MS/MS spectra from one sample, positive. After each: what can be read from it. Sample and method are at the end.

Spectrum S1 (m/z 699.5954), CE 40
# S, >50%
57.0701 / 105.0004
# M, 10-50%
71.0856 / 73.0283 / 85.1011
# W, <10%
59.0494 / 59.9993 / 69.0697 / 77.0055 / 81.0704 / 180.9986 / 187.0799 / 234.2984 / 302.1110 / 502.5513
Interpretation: Ion C42H83O5S+, likely [M+H]+ of C42H82O5S; structure open. Likely class: Carboxylic acids and derivatives. Elutes at 932 s.
Candidates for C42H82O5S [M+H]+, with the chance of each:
- octadecyl 3-(3-octadecoxy-3-oxopropyl)sulfinylpropanoate, CCCCCCCCCCCCCCCCCCOC(=O)CCS(=O)CCC(=O)OCCCCCCCCCCCCCCCCCC: 0.30
- CC(C)CCCCCCCCCCCCCCCOC(=O)CC[S+]([O-])CCC(=O)OCCCCCCCCCCCCCCCC(C)C (in silico): 0.03
- not listed: 0.67

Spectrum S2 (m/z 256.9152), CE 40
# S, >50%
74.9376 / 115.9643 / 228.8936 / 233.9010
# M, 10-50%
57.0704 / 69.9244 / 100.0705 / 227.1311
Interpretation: Likely inorganic or metal-containing ion. Elutes at 935 s.

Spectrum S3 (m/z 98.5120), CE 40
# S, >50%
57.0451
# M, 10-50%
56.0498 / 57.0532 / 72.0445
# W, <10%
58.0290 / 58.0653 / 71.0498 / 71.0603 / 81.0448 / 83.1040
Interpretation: No confident match or formula. The spectrum may be mixed. Elutes at 937 s.

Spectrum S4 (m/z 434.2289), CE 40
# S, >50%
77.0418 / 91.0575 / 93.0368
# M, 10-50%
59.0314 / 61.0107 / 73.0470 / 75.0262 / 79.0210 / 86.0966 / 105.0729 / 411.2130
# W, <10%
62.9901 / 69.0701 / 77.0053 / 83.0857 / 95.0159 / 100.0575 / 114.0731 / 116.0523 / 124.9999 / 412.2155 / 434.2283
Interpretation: Formula candidates: C23H36N3OS2+ (70% of fragment height). Elutes at 937 s.

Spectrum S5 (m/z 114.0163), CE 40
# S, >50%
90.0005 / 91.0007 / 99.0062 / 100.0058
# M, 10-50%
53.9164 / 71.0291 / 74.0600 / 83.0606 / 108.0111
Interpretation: Not annotated. Elutes at 939 s.

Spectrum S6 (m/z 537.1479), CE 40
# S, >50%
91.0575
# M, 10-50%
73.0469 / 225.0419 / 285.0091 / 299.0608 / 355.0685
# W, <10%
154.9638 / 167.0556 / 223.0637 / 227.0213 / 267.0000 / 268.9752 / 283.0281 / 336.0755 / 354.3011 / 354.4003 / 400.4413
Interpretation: Likely siloxane background ion. Elutes at 939 s.

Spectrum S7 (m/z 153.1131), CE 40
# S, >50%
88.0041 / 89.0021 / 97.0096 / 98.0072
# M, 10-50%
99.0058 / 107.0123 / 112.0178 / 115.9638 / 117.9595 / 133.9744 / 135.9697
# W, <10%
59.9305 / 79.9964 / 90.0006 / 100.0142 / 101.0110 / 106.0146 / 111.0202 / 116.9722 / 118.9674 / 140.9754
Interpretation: Best ion formula, uncertain: C7H13N4+. Another ion of the same compound would help confirm this. Some main peaks are unassigned, so the spectrum may be mixed. Elutes at 940 s.

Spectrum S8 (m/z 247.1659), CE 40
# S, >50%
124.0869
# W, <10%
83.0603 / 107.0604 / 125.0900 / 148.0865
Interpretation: Best ion formula, uncertain: C12H19N6+. Elutes at 943 s.

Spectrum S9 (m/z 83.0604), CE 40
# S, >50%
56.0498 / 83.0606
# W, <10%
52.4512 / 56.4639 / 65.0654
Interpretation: Mass differences fit HCN to 56.0498. Ion C4H7N2+, likely [M+H]+ of C4H6N2; structure open. This scan alone may not settle the call. Elutes at 946 s.
Candidates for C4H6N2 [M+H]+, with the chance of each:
- Fomepizole, Cc1cn[nH]c1: 0.37
- 1-Methylimidazole, Cn1ccnc1: 0.09
- 4-methylimidazole, Cc1cnc[nH]1: 0.06
- not listed: 0.48

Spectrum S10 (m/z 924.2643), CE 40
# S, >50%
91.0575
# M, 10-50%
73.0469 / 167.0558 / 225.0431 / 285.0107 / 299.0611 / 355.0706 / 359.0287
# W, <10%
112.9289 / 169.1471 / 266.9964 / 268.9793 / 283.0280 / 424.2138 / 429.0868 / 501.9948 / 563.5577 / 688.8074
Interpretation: Likely siloxane background ion. Elutes at 948 s.

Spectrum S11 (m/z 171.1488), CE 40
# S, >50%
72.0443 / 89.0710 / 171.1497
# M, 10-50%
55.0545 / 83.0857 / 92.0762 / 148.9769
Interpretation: Ion C9H19N2O+, likely [M+H]+ of C9H18N2O; structure open. Elutes at 948 s.
Candidates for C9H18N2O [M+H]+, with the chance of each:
- 3-Cyclohexyl-1,1-dimethylurea, CN(C)C(=O)NC1CCCCC1: 0.28
- not listed: 0.72

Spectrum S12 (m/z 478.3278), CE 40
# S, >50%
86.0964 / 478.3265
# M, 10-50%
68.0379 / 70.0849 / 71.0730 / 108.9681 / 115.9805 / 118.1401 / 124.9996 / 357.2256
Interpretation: Best ion formula, uncertain: C24H49NO6P+. Likely class: Glycerophospholipids. Elutes at 952 s.

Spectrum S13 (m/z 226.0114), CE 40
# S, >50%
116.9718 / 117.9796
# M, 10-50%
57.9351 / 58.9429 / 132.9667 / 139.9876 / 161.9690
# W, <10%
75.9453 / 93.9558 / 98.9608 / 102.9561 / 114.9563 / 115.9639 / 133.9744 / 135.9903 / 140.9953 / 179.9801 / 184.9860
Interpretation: Likely inorganic or metal-containing ion. Elutes at 952 s.

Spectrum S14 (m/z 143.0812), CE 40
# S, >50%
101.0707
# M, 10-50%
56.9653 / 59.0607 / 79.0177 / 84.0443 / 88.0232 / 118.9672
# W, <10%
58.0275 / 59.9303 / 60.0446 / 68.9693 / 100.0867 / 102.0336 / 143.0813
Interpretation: Mass differences fit C2H2O to 101.0707. Ion C6H11N2O2+, likely [M+H]+ of C6H10N2O2; structure open. Elutes at 954 s.
Candidates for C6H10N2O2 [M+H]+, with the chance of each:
- N-[(Z)-2-acetamidoethenyl]acetamide, CC(=O)NC=CNC(C)=O: 0.21
- CC(=O)N=C(C)NC(C)=O (in silico): 0.05
- CC(=O)N1CCN1C(C)=O (in silico): 0.05
- not listed: 0.69

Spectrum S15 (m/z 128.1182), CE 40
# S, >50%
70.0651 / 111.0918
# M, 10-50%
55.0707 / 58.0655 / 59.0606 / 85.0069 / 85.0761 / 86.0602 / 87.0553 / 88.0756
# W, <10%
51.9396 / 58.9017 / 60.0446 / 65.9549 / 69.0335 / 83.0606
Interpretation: Mass differences fit NH3 to 111.0918. Ion C6H14N3+, likely [M+H]+ of C6H13N3; structure open. Elutes at 958 s.
Candidates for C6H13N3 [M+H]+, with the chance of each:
- 2-(2-methyl-4,5-dihydroimidazol-1-yl)ethanamine, CC1=NCCN1CCN: 0.23
- (2-methyl-1,4,5,6-tetrahydropyrimidin-6-yl)methanamine, CC1=NCCC(CN)N1: 0.06
- 2,6-dimethyl-1,4,5,6-tetrahydropyrimidin-4-amine, CC1=NC(N)CC(C)N1: 0.04
- not listed: 0.67

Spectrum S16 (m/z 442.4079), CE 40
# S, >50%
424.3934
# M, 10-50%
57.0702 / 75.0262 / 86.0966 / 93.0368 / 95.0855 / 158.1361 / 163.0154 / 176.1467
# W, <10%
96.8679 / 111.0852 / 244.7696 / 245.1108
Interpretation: Not annotated. Elutes at 959 s.

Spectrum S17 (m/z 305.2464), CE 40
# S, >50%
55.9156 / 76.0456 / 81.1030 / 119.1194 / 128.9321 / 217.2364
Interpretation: Best ion formula, uncertain: C20H33O2+. This scan alone may not settle the call. Some main peaks are unassigned, so the spectrum may be mixed. Elutes at 961 s.

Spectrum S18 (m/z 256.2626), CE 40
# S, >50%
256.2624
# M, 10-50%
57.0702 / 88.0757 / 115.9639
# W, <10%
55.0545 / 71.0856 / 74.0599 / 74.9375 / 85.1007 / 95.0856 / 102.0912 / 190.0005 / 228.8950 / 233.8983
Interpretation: Likely Palmitamide, CCCCCCCCCCCCCCCC(N)=O or a close isomer (C16H33NO, [M+H]+). Likely class: Fatty Acyls. Elutes at 962 s.
Candidates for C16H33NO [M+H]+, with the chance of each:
- Palmitamide, CCCCCCCCCCCCCCCC(N)=O: 0.71
- not listed: 0.29

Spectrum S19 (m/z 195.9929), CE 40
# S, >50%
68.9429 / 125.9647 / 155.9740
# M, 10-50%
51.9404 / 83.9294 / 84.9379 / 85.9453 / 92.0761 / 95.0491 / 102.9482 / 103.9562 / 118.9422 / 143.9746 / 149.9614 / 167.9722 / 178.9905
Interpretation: Likely inorganic or metal-containing ion. Elutes at 963 s.

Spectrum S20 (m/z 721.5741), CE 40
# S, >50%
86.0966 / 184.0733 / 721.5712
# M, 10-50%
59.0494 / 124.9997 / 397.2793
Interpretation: Unknown. Elutes at 972 s.

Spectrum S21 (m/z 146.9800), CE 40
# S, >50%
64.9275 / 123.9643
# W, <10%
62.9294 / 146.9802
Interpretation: Likely inorganic or metal-containing ion. Elutes at 973 s.

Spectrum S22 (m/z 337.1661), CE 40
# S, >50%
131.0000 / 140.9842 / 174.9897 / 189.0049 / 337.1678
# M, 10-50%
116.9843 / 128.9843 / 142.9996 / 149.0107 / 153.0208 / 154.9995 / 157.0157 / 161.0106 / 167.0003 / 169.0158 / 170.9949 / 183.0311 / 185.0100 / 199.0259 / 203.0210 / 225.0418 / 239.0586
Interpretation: Likely metal adduct ion. Elutes at 974 s.

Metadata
Organism or sample type: Canis lupus familiaris
Acquired on: Thermo Q Exactive Orbitrap
Material: serum
Sample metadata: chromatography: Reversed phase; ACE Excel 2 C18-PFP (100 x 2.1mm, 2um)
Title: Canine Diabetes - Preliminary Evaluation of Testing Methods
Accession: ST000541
